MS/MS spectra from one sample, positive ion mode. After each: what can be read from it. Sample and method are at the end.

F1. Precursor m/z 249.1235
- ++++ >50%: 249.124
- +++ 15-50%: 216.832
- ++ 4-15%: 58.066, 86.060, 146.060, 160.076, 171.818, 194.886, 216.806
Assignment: The ion is C13H17N2O3+. This scan alone may not settle the call. The spectrum may be mixed. Elutes at 0.1 min. Energy setting: 40.

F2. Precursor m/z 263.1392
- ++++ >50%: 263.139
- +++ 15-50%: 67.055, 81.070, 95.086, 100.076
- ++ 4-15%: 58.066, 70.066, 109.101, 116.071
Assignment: Likely formula C14H18N2O3 ([M+H]+, ion C14H19N2O3+). This scan alone may not settle the call. The spectrum may be mixed. Elutes at 0.1 min. Energy setting: 40.
Annotated peaks: 58.066 = C3H8N+ | 67.055 = C5H7+ | 70.066 = C4H8N+ | 81.070 = C6H9+ | 95.086 = C7H11+ | 100.076 = C5H10NO+ | 109.101 = C8H13+ | 116.071 = C5H10NO2+ | 263.139 = precursor

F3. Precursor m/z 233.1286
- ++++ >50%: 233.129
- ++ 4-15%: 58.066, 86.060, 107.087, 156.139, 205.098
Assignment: Best ion formula, uncertain: C13H17N2O2+. The spectrum may be mixed. Elutes at 0.1 min. Energy setting: 40.
Annotated peaks: 58.066 = C3H8N+ | 86.060 = C4H8NO+ | 107.087 = C8H11+ | 205.098 = C11H13N2O2+ | 233.129 = precursor

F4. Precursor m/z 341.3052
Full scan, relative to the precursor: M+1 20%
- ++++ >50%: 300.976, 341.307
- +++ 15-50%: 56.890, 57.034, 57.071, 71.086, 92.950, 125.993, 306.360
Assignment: Best ion formula, uncertain: C21H41O3+. Elutes at 0.1 min. Energy setting: 40.

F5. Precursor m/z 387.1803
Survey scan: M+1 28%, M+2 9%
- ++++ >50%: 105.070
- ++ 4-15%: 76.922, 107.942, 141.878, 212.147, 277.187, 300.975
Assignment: Best ion formula, uncertain: C22H27O6+. This scan alone may not settle the call. Elutes at 0.1 min. Energy setting: 40.
Annotated peaks: 105.070 = C8H9+
Chance of each structure for C22H26O6 [M+H]+: Cc1ccc(C2OC3COC(c4ccc(C)cc4)OC3C(C(O)CO)O2)cc1 (0.29) | something else (0.71)

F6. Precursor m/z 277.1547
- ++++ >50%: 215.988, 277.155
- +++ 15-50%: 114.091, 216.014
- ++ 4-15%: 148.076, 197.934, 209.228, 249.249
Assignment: Best ion formula, uncertain: C15H21N2O3+. This scan alone may not settle the call. The spectrum may be mixed. Elutes at 0.1 min. Energy setting: 40.

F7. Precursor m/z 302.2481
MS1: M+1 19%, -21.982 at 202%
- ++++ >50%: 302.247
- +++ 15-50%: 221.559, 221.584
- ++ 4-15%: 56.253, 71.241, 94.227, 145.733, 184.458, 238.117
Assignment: The ion is C20H32NO+. This scan alone may not settle the call. Elutes at 0.1 min. Energy setting: 40.

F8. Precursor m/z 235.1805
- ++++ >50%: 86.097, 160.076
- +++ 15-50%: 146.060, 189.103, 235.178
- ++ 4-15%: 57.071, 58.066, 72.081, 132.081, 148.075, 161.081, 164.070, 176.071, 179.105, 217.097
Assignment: Best ion formula, uncertain: C14H23N2O+. The spectrum may be mixed. Elutes at 0.1 min. Energy setting: 40.

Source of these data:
Species: Triticum aestivum
Mass spectrometer: Thermo Q Exactive HF-X Orbitrap
Run details: strain: Zhengmai 7698; method: positive polarity, C18; material: grain; extract: 80% methanol; chromatography: Reversed phase; Thermo Hypersil GOLD C18 (100 x 2.1mm, 1.9um); sample source: wheat grains
Data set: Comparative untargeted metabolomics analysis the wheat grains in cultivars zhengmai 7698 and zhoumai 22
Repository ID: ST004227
